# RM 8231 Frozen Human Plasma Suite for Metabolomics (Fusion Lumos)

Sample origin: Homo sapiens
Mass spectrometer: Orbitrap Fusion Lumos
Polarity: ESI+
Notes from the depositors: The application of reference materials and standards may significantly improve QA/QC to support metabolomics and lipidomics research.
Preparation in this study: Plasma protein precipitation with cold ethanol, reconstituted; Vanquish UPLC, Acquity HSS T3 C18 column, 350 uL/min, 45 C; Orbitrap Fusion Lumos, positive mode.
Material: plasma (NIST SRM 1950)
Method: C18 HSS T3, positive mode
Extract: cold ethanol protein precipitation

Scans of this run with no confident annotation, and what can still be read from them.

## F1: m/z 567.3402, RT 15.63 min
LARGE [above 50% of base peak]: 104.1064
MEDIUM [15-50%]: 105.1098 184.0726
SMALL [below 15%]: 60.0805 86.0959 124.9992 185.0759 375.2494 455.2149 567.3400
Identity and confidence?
Low-mass fragments fit 104.1064 C5H14NO+, 86.0959 C5H12N+, 60.0805 C3H10N+. Possible markers: 104.1064 (choline).

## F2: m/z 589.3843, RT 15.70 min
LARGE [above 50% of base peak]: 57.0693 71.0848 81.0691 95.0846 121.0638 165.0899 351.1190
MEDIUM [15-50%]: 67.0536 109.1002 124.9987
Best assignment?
Candidate ion formulas, none certain: C31H58O8P+ (100% of fragment height). Top candidate: [M+H]+ of C31H57O8P. Under C31H58O8P+: fragment formulas: 351.1190 C14H24O8P+, 165.0899 C10H13O2+, 124.9987 C2H6O4P+, 121.0638 C8H9O+, 109.1002 C8H13+, 95.0846 C7H11+, 81.0691 C6H9+, 71.0848 C5H11+, 67.0536 C5H7+, 57.0693 C4H9+.

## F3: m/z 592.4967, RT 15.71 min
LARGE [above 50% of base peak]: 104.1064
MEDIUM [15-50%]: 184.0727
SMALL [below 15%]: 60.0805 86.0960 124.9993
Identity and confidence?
Low-mass fragments fit 104.1064 C5H14NO+, 86.0960 C5H12N+, 60.0805 C3H10N+. Possible markers: 104.1064 (choline).
